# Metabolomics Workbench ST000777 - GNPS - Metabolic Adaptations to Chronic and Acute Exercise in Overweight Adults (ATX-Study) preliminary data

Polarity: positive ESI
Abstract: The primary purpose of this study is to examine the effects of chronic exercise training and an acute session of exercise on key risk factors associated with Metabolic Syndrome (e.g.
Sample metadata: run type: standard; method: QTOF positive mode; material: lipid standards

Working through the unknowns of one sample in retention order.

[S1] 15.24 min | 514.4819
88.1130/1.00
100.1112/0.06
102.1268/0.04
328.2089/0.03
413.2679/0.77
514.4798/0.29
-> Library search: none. No formula scored well. Fragments with one fitting formula: 100.1112 C6H14N+, 88.1130 C5H14N+.

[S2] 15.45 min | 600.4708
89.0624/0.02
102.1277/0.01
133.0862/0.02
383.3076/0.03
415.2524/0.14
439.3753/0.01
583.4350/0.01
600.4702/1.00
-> Tentatively Polidocanol, CCCCCCCCCCCCOCCOCCOCCOCCOCCOCCOCCOCCOCCO or a related isomer (C30H62O10, [M+NH4]+). Estimated probability 0.64.
Peaks:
  133.0862 C6H13O3+
  415.2524 C18H39O10+
  439.3753 C27H51O4+
  600.4702 precursor
Structure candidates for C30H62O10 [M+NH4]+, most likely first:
  Polidocanol, CCCCCCCCCCCCOCCOCCOCCOCCOCCOCCOCCOCCOCCO (0.64)
  none of these (0.36)

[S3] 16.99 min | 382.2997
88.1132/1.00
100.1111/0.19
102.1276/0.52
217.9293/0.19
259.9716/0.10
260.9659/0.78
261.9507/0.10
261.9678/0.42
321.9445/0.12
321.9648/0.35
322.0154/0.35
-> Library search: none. No formula scored well. Fragments with one fitting formula: 102.1276 C6H16N+, 100.1111 C6H14N+, 88.1132 C5H14N+.

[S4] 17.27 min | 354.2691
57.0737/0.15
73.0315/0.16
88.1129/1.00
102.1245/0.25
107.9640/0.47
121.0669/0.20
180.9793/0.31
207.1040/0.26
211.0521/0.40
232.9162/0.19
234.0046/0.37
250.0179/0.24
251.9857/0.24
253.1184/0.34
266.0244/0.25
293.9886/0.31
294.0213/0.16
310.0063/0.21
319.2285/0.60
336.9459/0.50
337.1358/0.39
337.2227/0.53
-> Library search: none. No formula scored well. Fragments with one fitting formula: 88.1129 C5H14N+.

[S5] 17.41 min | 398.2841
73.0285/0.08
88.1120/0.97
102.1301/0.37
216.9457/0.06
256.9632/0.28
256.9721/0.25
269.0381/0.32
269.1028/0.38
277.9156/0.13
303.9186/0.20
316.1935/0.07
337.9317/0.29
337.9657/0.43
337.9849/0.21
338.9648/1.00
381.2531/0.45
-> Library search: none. No formula scored well. Fragments with one fitting formula: 88.1120 C5H14N+, 73.0285 C3H5O2+.

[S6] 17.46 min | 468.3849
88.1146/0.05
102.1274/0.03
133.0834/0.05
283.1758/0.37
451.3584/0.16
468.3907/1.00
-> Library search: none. No formula scored well. Precursor loses NH3 to 451.3584. Fragments with one fitting formula: 102.1274 C6H16N+.

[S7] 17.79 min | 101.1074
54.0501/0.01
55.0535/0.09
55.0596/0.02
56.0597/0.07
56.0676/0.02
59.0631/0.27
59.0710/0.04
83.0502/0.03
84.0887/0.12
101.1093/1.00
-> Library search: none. No formula scored well. Fragments with one fitting formula: 55.0535 C4H7+.

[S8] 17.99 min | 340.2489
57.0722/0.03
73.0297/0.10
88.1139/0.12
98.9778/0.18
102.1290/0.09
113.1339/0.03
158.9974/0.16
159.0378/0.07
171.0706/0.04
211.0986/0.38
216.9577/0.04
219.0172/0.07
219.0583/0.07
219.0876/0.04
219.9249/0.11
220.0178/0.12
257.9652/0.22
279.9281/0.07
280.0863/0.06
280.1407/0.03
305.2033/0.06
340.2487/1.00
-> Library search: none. No formula scored well. Fragments with one fitting formula: 102.1290 C6H16N+, 73.0297 C3H5O2+.

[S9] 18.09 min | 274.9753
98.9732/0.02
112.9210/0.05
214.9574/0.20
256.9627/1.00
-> Reads as inorganic or metal-containing ion. Estimated probability 0.80.

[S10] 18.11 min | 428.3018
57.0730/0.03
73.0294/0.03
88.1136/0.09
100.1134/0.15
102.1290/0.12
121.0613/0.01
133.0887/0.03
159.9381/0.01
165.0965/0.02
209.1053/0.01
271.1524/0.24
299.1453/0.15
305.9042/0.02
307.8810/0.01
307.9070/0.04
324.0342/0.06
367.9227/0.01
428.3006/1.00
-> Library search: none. No formula scored well. Fragments with one fitting formula: 102.1290 C6H16N+, 100.1134 C6H14N+, 73.0294 C3H5O2+.

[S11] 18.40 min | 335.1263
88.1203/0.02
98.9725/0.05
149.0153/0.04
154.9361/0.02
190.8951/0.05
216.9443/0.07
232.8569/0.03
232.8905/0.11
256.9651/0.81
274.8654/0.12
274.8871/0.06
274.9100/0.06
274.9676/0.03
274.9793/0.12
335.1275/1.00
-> Best ion formula, uncertain: C19H20NaO4+. Some main peaks are unassigned, so the spectrum may be mixed.
